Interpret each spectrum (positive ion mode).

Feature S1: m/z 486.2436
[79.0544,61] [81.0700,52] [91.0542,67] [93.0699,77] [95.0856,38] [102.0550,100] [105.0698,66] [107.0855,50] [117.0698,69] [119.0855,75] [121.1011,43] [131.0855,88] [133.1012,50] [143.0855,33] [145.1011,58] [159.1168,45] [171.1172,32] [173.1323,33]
Small ions: 173.1323 C13H17+, 171.1172 C13H15+, 159.1168 C12H15+, 145.1011 C11H13+, 143.0855 C11H11+, 133.1012 C10H13+, 131.0855 C10H11+, 121.1011 C9H13+, 119.0855 C9H11+, 117.0698 C9H9+, 107.0855 C8H11+, 105.0698 C8H9+, 102.0550 C4H8NO2+, 95.0856 C7H11+, 93.0699 C7H9+, 91.0542 C7H7+, 81.0700 C6H9+, 79.0544 C6H7+. Often a marker: 91.0542 (benzyl or tropylium); isomers are possible. It comes off at 9.9 min.

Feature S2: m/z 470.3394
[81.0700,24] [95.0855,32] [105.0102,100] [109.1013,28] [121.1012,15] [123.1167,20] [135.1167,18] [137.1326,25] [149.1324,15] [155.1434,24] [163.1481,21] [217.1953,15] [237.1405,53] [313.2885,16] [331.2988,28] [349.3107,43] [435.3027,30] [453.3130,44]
Small ions: 163.1481 C12H19+, 155.1434 C10H19O+, 149.1324 C11H17+, 137.1326 C10H17+, 135.1167 C10H15+, 123.1167 C9H15+, 121.1012 C9H13+, 109.1013 C8H13+, 95.0855 C7H11+, 81.0700 C6H9+. It comes off at 11.2 min.

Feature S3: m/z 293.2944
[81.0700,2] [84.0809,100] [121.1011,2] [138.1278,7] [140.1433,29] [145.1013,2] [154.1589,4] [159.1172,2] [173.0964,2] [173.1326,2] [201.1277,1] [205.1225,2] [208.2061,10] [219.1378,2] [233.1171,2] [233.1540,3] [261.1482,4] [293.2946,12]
Small ions: 140.1433 C9H18N+, 138.1278 C9H16N+, 84.0809 C5H10N+. Often a marker: 84.0809 (lysine or pipecolate immonium); isomers are possible. It comes off at 9.5 min.

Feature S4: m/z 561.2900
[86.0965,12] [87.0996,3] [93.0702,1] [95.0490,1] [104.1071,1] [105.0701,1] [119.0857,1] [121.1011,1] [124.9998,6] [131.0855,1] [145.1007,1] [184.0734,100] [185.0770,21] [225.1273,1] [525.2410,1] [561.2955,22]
Small ions: 86.0965 C5H12N+. It comes off at 10.1 min.

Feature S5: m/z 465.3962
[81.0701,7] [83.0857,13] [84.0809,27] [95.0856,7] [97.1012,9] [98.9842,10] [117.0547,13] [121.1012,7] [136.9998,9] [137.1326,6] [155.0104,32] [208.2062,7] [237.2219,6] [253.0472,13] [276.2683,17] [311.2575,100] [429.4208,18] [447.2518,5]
Small ions: 137.1326 C10H17+, 121.1012 C9H13+, 117.0547 C5H9O3+, 97.1012 C7H13+, 95.0856 C7H11+, 84.0809 C5H10N+, 83.0857 C6H11+, 81.0701 C6H9+. Often a marker: 84.0809 (lysine or pipecolate immonium); isomers are possible. It comes off at 9.8 min.

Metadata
Source given for the study: environmental samples
MS platform: Q Exactive
Run details: extract: PPL solid-phase extraction, methanol elution; material: seawater dissolved organic matter; latitude and longitude as deposited: 34.85 N, 121.56 W; method: C18 reverse phase, positive ESI, Q Exactive
Study: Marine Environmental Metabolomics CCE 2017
